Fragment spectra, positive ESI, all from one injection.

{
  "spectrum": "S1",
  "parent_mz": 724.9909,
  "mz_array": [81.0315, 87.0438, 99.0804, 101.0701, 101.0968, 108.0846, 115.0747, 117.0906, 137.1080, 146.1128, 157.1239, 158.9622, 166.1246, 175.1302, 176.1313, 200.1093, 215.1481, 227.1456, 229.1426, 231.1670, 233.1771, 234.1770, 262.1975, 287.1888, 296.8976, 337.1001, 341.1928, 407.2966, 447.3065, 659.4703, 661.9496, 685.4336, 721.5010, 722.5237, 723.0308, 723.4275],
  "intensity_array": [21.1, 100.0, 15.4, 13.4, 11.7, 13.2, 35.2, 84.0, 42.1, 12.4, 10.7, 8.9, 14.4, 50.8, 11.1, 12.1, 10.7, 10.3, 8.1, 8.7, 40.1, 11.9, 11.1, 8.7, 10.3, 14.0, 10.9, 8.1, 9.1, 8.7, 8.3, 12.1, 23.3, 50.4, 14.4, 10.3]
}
Fragments with one fitting formula: 137.1080 C8H13N2+, 101.0968 C6H13O+, 101.0701 C4H9N2O+, 99.0804 C6H11O+, 87.0438 C4H7O2+. Retention 8.6 min.

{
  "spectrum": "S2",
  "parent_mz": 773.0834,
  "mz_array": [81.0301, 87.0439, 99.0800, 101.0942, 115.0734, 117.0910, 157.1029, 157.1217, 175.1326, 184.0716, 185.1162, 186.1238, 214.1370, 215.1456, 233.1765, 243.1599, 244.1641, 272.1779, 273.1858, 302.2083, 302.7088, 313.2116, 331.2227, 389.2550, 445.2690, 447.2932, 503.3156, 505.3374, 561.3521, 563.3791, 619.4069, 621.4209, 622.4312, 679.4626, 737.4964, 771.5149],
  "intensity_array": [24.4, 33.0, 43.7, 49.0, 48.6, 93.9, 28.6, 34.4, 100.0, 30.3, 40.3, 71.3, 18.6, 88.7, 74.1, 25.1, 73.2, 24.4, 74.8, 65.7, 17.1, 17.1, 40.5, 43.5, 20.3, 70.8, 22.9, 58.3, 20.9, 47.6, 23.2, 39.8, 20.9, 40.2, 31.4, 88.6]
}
Fragments with one fitting formula: 117.0910 C6H13O2+, 87.0439 C4H7O2+. Retention 8.6 min.

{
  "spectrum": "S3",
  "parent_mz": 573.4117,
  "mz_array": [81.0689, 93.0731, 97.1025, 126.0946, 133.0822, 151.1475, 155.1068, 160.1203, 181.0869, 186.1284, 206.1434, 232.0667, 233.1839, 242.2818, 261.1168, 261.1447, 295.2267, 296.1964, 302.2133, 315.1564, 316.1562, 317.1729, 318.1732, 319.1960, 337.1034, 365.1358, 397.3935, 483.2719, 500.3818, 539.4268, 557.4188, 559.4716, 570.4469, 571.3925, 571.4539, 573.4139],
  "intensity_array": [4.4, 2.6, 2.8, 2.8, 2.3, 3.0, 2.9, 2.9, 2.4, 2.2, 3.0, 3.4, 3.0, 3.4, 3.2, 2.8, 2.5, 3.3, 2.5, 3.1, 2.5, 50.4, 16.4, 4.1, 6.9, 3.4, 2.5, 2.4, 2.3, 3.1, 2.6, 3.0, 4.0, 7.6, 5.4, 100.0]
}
Ion formula probably C35H57O6+. A better scan would help confirm this. Retention 8.6 min.
Assigned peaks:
  m/z 81.0689 C6H9+
  m/z 151.1475 C11H19+
  m/z 155.1068 C9H15O2+
  m/z 295.2267 C18H31O3+
  m/z 317.1729 C19H25O4+
  m/z 573.4139 precursor

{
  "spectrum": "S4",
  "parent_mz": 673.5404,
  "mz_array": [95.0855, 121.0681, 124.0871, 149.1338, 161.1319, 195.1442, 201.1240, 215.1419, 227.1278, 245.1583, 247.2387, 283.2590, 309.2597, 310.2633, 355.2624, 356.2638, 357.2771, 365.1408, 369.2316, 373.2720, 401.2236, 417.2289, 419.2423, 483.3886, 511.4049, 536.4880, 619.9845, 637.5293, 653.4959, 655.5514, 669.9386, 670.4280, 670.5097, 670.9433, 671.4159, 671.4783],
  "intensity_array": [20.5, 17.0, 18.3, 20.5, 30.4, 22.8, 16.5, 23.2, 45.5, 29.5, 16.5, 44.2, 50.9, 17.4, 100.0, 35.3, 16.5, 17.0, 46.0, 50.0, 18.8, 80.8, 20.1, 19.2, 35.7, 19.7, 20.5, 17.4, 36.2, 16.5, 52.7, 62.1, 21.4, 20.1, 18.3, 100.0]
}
Ion formula probably C42H73O6+. Much of the strong signal is not assigned to this ion. Retention 8.6 min.

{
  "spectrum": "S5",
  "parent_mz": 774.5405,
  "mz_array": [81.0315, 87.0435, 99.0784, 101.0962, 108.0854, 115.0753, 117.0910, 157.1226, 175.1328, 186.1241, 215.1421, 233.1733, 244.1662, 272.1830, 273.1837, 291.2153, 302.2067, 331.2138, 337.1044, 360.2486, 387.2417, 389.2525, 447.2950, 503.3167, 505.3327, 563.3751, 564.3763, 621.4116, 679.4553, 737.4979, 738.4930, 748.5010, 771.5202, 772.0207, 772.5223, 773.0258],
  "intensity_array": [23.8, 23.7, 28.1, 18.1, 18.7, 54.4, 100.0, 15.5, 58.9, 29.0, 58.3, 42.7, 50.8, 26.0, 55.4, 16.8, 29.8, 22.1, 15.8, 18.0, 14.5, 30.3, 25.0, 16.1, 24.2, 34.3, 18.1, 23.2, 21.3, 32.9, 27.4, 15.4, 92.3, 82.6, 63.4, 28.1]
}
Fragments with one fitting formula: 157.1226 C9H17O2+, 117.0910 C6H13O2+, 115.0753 C6H11O2+, 101.0962 C6H13O+, 87.0435 C4H7O2+. Retention 8.7 min.

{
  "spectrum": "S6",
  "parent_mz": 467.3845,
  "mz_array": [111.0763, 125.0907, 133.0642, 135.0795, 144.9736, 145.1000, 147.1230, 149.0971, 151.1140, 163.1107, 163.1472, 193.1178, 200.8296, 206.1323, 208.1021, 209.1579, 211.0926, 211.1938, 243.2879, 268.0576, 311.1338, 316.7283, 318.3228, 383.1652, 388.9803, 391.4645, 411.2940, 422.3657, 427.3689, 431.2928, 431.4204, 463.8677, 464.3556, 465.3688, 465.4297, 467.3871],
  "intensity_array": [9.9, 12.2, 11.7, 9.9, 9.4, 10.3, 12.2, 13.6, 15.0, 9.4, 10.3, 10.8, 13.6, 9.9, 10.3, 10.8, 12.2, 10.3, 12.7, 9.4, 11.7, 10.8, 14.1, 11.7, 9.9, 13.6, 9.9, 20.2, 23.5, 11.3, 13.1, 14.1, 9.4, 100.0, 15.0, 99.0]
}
Ion formula probably C30H52NaO2+. A better scan would help confirm this. Retention 8.7 min.

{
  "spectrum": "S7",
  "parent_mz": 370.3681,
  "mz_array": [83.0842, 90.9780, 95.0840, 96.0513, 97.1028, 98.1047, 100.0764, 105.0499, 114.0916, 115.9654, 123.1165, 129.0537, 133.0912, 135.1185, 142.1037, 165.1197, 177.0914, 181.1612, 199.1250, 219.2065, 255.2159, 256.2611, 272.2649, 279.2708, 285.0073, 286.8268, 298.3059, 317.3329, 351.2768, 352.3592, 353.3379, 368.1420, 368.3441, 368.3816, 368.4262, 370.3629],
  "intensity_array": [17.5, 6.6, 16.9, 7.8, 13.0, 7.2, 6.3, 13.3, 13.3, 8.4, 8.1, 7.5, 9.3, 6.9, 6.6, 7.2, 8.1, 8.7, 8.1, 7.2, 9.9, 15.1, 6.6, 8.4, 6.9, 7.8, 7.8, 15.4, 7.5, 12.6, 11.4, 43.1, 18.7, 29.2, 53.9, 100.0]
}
Fragments with one fitting formula: 123.1165 C9H15+, 114.0916 C6H12NO+, 100.0764 C5H10NO+. Retention 8.7 min.

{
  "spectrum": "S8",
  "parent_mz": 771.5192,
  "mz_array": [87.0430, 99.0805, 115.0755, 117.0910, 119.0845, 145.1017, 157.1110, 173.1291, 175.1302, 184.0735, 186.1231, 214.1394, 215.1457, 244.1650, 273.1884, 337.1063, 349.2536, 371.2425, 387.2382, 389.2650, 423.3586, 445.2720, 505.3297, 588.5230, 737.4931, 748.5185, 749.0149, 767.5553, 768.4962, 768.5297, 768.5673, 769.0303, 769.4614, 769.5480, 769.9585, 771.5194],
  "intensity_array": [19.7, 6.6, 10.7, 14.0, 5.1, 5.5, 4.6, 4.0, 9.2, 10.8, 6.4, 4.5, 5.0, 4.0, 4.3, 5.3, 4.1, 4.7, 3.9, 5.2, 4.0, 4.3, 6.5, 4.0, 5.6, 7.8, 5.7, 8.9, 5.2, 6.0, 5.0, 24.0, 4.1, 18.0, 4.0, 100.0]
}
Fragments with one fitting formula: 145.1017 C11H13+, 119.0845 C9H11+, 117.0910 C6H13O2+, 115.0755 C6H11O2+, 99.0805 C6H11O+. Retention 8.7 min.

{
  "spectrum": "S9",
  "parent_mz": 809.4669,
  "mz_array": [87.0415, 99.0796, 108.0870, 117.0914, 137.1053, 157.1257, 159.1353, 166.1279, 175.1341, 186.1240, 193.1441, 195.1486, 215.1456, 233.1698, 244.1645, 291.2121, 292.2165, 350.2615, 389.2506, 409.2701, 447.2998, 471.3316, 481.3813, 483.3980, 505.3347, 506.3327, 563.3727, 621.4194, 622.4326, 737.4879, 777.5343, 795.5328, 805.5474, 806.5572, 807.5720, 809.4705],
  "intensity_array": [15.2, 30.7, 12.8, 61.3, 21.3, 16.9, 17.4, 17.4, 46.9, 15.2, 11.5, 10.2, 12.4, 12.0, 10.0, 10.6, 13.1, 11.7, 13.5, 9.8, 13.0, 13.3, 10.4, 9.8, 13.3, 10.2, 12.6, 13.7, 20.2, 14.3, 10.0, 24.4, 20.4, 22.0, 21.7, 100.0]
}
Ion formula probably C43H69O14+. Retention 8.7 min.

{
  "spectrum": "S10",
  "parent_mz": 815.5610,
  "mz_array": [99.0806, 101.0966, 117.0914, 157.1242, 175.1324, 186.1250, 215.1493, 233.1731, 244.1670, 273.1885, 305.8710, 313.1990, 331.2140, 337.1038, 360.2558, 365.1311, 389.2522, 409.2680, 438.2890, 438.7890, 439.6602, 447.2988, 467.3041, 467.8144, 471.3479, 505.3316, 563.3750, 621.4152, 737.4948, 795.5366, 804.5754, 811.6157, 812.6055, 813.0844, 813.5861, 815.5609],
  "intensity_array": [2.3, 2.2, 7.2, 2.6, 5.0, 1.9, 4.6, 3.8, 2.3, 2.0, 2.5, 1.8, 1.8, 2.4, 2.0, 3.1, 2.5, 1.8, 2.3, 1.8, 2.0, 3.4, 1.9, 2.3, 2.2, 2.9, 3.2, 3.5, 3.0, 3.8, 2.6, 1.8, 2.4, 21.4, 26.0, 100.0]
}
Fragments with one fitting formula: 117.0914 C6H13O2+, 101.0966 C6H13O+, 99.0806 C6H11O+. Retention 8.7 min.

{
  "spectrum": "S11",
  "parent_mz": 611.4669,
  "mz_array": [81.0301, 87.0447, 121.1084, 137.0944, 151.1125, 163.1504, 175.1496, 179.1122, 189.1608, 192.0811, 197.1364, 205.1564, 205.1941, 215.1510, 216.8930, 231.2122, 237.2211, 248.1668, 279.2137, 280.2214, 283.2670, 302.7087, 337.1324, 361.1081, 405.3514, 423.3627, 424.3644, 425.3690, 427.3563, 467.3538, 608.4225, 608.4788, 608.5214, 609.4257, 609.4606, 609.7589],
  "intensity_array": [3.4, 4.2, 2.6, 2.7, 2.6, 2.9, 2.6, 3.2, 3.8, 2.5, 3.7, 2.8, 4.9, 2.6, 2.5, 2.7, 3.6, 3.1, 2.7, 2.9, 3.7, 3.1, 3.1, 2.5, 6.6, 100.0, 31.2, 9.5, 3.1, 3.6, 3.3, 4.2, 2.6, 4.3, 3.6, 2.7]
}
Ion formula probably C39H63O5+. Retention 8.7 min.
Assigned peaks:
  m/z 87.0447 C4H7O2+
  m/z 205.1941 C15H25+
  m/z 405.3514 C30H45+
  m/z 423.3627 C30H47O+

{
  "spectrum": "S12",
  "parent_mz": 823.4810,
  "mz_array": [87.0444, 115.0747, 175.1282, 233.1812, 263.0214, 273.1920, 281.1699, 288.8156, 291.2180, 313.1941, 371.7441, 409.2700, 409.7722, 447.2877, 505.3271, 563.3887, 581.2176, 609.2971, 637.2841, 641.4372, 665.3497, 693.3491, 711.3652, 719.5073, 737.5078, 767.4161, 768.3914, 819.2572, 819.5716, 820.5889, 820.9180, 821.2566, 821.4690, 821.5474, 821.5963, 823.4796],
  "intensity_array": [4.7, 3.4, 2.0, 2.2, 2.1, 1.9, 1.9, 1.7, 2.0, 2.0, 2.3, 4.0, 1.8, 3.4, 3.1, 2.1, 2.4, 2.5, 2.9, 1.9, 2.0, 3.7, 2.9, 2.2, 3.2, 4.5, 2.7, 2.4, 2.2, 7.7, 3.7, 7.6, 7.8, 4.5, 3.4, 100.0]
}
Ion formula probably C42H72NaO14+. Retention 8.7 min.

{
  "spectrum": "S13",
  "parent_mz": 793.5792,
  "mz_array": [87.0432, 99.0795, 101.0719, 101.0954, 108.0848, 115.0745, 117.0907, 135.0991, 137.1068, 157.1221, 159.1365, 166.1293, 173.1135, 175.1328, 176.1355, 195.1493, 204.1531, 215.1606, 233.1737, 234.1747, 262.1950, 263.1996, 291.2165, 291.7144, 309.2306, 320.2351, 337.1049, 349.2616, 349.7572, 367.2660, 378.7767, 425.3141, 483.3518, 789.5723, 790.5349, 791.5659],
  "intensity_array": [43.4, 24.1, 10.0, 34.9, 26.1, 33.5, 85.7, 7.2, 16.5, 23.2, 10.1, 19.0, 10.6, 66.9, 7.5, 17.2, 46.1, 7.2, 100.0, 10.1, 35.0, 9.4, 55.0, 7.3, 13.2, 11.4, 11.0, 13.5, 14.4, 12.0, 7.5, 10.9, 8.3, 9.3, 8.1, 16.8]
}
Fragments with one fitting formula: 137.1068 C8H13N2+, 87.0432 C4H7O2+. Retention 8.8 min.

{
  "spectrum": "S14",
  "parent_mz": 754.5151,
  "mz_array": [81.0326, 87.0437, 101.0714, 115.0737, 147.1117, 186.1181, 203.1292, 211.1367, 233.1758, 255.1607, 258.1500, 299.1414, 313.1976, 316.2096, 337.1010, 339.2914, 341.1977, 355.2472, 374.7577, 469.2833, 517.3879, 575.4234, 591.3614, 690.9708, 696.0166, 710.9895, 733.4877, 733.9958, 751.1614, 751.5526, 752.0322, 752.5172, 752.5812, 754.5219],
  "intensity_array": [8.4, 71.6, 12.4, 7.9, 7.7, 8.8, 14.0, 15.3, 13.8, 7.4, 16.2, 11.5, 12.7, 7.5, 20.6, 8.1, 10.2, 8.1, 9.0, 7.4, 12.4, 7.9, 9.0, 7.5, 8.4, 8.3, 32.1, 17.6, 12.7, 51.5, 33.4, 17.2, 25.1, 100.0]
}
Fragments with one fitting formula: 147.1117 C6H15N2O2+, 101.0714 C4H9N2O+, 87.0437 C4H7O2+. Retention 8.8 min.

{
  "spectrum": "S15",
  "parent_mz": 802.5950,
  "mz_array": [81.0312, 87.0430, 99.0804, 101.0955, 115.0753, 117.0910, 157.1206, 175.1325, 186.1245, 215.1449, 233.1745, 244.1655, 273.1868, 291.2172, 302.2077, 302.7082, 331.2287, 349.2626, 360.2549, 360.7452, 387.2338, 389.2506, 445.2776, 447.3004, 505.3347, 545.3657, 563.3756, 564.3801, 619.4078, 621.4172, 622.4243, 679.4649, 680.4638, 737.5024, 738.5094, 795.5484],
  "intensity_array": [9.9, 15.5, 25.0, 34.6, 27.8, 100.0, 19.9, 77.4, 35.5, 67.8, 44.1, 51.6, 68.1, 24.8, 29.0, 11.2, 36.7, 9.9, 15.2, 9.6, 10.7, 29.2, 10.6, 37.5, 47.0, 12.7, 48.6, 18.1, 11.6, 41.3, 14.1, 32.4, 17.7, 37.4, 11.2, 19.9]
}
Fragments with one fitting formula: 117.0910 C6H13O2+, 115.0753 C6H11O2+, 87.0430 C4H7O2+. Retention 8.8 min.

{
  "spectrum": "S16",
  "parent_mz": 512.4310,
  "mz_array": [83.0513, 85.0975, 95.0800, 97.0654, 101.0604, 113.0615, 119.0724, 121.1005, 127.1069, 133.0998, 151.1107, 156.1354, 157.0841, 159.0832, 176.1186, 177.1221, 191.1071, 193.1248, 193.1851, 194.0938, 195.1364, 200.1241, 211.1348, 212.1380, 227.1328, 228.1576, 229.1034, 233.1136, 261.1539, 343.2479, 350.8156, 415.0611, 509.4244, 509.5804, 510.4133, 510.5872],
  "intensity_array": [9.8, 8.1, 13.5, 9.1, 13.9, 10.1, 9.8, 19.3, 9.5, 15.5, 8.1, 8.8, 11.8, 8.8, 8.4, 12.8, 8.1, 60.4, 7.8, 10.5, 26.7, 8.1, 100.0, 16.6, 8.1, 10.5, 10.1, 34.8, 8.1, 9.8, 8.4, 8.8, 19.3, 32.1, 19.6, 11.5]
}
Ion formula probably C30H58NO5+. Retention 8.8 min.

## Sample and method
Organism or sample type: Homo sapiens
Acquired on: maXis
Sample: material: feces
Project: Danone fermentation study
MassIVE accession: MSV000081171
